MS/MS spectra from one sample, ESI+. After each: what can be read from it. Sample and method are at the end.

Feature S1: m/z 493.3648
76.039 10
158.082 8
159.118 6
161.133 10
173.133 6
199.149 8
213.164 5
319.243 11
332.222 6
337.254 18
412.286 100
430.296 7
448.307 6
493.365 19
Ranked ion formulas (unconfirmed): C28H49N2O5+ 0.59. Assuming C28H49N2O5+: fragments: 448.307 C26H42NO5+, 430.296 C26H40NO4+, 412.286 C26H38NO3+, 213.164 C16H21+, 199.149 C15H19+, 173.133 C13H17+, 161.133 C12H17+, 159.118 C12H15+, 158.082 C7H12NO3+, 76.039 C2H6NO2+. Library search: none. Eluted at 5.2 min. Collision energy 30.

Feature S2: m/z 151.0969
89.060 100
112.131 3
Ion C6H15O4+, likely [M+H]+ of C6H14O4; structure open. Estimated probability 0.77. Eluted at 5.2 min. Collision energy 30.
Candidates for C6H14O4 [M+H]+, with the chance of each: Triethylene glycol, OCCOCCOCCO 41% | none of these 59%
Peak formulas, by exact mass: 89.060 C4H9O2+ (C2H6O2 lost)

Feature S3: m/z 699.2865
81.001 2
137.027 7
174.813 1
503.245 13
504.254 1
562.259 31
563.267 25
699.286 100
Ranked ion formulas (unconfirmed): C38H43N4O7S+ 0.23. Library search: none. Eluted at 5.2 min. Collision energy 30.

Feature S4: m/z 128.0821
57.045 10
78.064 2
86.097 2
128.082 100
Ion C5H10N3O+, likely [M+H]+ of C5H9N3O; structure open. Estimated probability 0.87. Eluted at 5.2 min. Collision energy 30.
Peak formulas, by exact mass: 57.045 C2H5N2+ (C3H5NO lost) | 128.082 C5H10N3O+ precursor

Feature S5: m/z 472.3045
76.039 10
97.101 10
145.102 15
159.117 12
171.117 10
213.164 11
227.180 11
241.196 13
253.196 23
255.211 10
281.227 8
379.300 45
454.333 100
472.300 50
Best ion formula, uncertain: C26H43NNaO5+. The spectrum may be mixed. Eluted at 5.2 min. Collision energy 30.

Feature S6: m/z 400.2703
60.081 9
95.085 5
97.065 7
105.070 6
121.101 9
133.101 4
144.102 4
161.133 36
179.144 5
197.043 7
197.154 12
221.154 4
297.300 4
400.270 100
Tentatively the lipid CAR 14:2;O2 (C21H37NO6, [M+H]+). Estimated probability 0.58. Eluted at 5.2 min. Collision energy 30.
Peak formulas, by exact mass: 60.081 C3H10N+ | 95.085 C7H11+ | 97.065 C6H9O+ | 105.070 C8H9+ | 121.101 C9H13+ | 133.101 C10H13+ | 144.102 C7H14NO2+ | 161.133 C12H17+ | 179.144 C12H19O+ | 197.154 C12H21O2+ | 221.154 C14H21O2+ (C7H17NO4 lost) | 400.270 C21H38NO6+ precursor

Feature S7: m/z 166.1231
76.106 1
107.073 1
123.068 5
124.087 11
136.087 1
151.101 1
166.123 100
Best ion formula, uncertain: C10H16NO+. Eluted at 5.1 min. Collision energy 30.

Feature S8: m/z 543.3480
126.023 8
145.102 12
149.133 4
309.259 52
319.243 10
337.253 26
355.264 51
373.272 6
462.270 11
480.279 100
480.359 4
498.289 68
Mass differences fit C2H7N to 498.289. Low-mass fragments fit 145.102 C11H13+. Formula: undetermined. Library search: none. Eluted at 5.2 min. Collision energy 30.

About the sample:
Species: Homo sapiens
Mass spectrometer: Thermo Q Exactive Plus Orbitrap
Time: time point 4
Method: HILIC, positive mode
Material: jejunum lumen supernatant
Sample metadata: factor: Time point 4
Dataset: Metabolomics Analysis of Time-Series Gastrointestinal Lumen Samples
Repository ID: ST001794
